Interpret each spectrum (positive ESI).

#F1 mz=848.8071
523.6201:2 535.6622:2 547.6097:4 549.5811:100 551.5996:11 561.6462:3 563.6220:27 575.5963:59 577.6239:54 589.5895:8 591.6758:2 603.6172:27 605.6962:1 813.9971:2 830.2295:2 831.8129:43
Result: Best ion formula, uncertain: C54H106NO5+. A better scan would help confirm this. Eluted at 4327 s.

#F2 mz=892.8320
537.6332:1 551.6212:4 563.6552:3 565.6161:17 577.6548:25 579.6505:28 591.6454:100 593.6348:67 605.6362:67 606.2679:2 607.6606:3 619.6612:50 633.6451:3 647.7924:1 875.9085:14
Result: Best ion formula, uncertain: C56H110NO6+. Confidence 0.61. Eluted at 4329 s.
Annotated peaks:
591.6454 C41H83O+

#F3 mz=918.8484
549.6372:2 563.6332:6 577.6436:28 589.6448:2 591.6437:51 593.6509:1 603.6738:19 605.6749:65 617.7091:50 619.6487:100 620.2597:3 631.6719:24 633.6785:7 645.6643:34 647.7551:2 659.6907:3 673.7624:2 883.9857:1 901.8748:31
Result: Ion formula C58H112NO6+; adduct and structure open. A better scan would help confirm this. Eluted at 4329 s.

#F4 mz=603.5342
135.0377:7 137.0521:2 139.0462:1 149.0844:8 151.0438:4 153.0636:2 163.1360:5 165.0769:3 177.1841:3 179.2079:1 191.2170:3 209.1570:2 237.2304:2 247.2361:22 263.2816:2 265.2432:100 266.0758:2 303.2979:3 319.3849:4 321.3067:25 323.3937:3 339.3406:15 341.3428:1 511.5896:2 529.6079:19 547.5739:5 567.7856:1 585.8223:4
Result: Ion formula C39H71O4+; adduct and structure open. A better scan would help confirm this. Eluted at 4329 s.

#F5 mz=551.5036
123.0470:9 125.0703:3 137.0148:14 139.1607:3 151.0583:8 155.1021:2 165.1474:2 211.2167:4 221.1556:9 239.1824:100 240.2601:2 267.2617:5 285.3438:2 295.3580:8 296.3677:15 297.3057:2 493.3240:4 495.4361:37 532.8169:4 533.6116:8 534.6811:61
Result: Ion formula C35H67O4+; adduct and structure open. A better scan would help confirm this. Eluted at 4331 s.

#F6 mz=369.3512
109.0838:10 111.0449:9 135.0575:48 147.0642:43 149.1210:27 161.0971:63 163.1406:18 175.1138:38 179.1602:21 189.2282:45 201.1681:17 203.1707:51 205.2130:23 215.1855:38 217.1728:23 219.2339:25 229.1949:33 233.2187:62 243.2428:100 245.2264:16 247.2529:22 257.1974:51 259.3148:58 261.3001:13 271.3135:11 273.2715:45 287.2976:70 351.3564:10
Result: Best ion formula, uncertain: C27H45+. A better scan would help confirm this. Much of the strong signal is not assigned to this ion. Eluted at 4331 s.

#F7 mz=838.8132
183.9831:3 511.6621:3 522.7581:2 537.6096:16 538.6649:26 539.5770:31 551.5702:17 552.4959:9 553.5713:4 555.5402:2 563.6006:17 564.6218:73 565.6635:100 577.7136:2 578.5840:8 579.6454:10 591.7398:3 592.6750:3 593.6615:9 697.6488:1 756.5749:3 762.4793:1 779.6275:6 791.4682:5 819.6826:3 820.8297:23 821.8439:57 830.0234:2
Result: Best ion formula, uncertain: C53H106NO5+. The selected precursor is its M+2 isotope peak. Eluted at 4338 s.

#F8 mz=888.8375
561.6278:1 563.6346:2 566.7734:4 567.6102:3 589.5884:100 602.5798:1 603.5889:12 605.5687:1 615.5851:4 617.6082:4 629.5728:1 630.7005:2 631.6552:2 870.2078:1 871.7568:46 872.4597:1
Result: Best ion formula, uncertain: C57H110NO5+. A better scan would help confirm this. Eluted at 4339 s.

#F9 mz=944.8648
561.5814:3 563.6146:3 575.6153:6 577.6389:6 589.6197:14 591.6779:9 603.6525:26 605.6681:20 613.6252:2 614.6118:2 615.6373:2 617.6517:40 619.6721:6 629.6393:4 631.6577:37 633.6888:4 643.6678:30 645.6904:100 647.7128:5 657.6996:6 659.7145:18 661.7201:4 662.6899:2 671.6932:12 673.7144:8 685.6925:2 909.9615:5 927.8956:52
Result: Likely formula C60H110O6 ([M+NH4]+, ion C60H114NO6+). Eluted at 4340 s.

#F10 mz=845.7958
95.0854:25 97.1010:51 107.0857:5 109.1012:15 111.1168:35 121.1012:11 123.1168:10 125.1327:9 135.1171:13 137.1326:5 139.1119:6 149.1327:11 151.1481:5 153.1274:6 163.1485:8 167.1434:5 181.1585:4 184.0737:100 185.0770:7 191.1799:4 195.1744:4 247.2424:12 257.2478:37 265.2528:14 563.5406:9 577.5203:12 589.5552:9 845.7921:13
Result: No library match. No formula scored well. Small ions: 163.1485 C12H19+, 153.1274 C10H17O+, 149.1327 C11H17+, 139.1119 C9H15O+, 137.1326 C10H17+, 135.1171 C10H15+, 125.1327 C9H17+, 123.1168 C9H15+, 121.1012 C9H13+, 111.1168 C8H15+, 109.1012 C8H13+, 97.1010 C7H13+, 95.0854 C7H11+. Eluted at 4341 s.

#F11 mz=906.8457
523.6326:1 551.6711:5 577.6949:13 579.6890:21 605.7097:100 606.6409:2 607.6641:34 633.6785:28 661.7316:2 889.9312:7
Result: Best ion formula, uncertain: C57H112NO6+. A better scan would help confirm this. Eluted at 4346 s.

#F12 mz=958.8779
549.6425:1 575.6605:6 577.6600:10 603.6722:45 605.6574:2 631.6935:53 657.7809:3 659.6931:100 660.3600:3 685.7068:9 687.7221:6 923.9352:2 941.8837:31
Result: Best ion formula, uncertain: C61H116NO6+. A better scan would help confirm this. Eluted at 4347 s.

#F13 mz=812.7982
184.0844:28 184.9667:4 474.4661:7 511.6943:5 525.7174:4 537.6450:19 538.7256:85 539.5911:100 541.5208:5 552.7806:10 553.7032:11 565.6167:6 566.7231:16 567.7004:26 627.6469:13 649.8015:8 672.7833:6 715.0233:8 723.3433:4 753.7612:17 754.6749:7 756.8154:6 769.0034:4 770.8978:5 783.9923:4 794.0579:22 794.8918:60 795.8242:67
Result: Best ion formula, uncertain: C51H104NO5+. The selected precursor is its M+2 isotope peak. Eluted at 4348 s.

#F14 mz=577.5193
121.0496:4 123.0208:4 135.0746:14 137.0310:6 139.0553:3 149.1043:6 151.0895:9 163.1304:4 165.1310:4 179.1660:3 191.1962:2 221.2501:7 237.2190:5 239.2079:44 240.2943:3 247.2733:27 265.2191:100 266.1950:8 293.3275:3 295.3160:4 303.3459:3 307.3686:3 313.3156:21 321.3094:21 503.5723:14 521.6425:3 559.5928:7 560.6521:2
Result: Best ion formula, uncertain: C37H69O4+. A better scan would help confirm this. Eluted at 4350 s.

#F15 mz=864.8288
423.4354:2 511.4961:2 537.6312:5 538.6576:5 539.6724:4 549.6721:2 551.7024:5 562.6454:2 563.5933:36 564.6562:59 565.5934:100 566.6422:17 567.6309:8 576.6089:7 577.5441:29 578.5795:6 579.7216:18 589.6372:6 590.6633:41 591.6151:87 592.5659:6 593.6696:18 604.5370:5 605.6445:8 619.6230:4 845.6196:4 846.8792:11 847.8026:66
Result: Best ion formula, uncertain: C55H108NO5+. The selected precursor is its M+2 isotope peak. Eluted at 4350 s.

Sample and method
Sample origin: Homo sapiens
Instrument: LTQ Orbitrap Velos
Study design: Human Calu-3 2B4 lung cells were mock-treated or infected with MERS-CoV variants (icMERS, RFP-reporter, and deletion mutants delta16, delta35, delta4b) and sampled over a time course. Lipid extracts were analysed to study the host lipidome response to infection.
Sample: method: lipidomics, positive mode; treatment: mock infection; material: Calu-3 2B4 cells; time: 18 hours
Title: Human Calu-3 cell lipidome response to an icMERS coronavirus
Keywords: omics, lipidomics, MERS-CoV, CoronaMassKB
MassIVE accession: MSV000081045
